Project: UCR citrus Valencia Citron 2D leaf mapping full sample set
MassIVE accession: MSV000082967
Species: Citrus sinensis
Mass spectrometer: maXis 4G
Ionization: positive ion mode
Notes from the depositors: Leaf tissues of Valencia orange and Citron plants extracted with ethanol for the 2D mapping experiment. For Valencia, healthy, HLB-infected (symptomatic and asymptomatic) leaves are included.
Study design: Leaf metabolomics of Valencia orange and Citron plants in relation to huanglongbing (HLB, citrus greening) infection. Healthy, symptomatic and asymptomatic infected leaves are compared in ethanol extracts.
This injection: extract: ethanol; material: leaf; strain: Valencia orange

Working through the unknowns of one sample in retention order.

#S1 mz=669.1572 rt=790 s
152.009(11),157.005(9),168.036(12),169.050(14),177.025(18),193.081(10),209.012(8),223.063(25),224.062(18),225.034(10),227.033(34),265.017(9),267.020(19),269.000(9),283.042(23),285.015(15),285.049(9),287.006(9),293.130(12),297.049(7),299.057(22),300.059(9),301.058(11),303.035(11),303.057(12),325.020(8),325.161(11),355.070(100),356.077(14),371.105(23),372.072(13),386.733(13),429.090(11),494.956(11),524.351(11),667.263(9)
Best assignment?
Reads as siloxane background ion. This scan alone may not settle the call. Estimated probability 0.93.

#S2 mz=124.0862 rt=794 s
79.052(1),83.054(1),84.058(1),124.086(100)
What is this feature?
Ion formula C6H10N3+; adduct and structure open. This scan alone may not settle the call.

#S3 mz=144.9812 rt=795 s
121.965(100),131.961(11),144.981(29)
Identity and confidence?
Reads as inorganic or metal-containing ion. Estimated probability 0.80.

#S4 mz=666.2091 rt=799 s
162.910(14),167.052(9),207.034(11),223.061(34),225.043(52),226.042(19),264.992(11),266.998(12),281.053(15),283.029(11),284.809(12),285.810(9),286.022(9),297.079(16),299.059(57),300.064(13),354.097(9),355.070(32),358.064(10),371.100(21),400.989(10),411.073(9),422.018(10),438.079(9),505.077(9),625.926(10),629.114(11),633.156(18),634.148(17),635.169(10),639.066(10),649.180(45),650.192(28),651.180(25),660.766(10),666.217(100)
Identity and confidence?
Precursor loses NH3 to 649.180, CH5N to 635.169.

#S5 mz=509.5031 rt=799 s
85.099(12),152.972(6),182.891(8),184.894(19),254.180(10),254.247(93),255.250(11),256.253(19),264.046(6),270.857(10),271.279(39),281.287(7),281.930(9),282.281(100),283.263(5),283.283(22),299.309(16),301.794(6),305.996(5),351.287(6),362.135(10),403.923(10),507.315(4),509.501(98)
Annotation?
Ion formula C32H65N2O2+; adduct and structure open. This scan alone may not settle the call.

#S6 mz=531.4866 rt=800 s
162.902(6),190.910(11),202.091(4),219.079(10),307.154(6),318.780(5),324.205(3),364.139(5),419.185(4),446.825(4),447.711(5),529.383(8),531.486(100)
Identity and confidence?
Ion formula C32H64N2NaO2+; adduct and structure open. This ion alone may not settle the call.

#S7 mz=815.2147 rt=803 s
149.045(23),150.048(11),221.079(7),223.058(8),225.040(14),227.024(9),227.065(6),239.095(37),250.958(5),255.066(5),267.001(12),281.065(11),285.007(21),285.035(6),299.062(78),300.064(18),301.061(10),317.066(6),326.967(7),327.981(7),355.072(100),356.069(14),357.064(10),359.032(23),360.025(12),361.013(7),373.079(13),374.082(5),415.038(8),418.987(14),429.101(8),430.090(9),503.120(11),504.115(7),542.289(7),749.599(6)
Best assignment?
Reads as siloxane background ion. Estimated probability 0.95.

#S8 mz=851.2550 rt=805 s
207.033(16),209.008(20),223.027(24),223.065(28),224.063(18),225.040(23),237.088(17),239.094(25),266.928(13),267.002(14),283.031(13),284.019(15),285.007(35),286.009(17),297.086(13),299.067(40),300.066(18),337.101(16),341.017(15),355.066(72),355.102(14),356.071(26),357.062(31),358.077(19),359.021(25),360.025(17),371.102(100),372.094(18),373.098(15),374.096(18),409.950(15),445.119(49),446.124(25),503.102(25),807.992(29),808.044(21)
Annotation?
Reads as siloxane background ion. Estimated probability 0.95.

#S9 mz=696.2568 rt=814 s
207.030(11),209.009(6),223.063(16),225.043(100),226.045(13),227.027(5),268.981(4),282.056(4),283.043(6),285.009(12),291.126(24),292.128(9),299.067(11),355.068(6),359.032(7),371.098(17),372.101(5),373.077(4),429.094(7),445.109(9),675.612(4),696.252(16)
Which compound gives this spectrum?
Reads as siloxane background ion. Estimated probability 0.95.

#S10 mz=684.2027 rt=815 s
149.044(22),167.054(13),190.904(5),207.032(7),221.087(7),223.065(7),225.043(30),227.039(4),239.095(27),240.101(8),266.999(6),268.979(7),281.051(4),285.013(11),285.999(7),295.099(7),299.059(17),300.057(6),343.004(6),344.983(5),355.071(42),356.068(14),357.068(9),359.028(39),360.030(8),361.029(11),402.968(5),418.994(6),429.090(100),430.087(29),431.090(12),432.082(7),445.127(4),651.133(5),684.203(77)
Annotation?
Reads as siloxane background ion. This scan alone may not settle the call. Estimated probability 0.93.

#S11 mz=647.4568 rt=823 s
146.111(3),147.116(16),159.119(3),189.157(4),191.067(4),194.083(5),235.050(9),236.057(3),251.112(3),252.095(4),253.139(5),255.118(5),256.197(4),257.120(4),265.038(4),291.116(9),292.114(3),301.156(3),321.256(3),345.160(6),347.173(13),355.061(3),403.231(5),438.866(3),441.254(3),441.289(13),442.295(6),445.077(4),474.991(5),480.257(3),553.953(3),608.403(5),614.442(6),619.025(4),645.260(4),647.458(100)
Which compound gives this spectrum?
Ion formula probably C42H64O3P+. This scan alone may not settle the call.

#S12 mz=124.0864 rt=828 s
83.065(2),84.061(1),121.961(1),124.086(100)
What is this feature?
Ion formula C6H10N3+; adduct and structure open. This scan alone may not settle the call.

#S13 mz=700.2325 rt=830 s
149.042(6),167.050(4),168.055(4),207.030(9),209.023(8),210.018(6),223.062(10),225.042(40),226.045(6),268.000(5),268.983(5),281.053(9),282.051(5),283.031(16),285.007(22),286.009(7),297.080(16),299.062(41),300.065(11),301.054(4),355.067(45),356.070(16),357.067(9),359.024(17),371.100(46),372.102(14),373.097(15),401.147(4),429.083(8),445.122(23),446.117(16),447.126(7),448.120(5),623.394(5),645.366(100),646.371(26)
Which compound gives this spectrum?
Reads as siloxane background ion. This scan alone may not settle the call. Estimated probability 0.93.

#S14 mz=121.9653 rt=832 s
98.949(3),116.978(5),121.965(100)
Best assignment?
Reads as inorganic or metal-containing ion. This scan alone may not settle the call. Estimated probability 0.77.

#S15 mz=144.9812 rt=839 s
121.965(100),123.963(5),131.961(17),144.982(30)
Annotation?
Reads as inorganic or metal-containing ion. Estimated probability 0.80.

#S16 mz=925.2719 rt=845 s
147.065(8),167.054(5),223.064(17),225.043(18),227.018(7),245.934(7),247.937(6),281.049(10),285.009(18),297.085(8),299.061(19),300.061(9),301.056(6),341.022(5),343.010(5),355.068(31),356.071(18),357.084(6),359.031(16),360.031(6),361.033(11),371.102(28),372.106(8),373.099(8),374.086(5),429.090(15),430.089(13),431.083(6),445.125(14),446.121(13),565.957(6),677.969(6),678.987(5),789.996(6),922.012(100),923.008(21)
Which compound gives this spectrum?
Reads as siloxane background ion. This scan alone may not settle the call. Estimated probability 0.93.
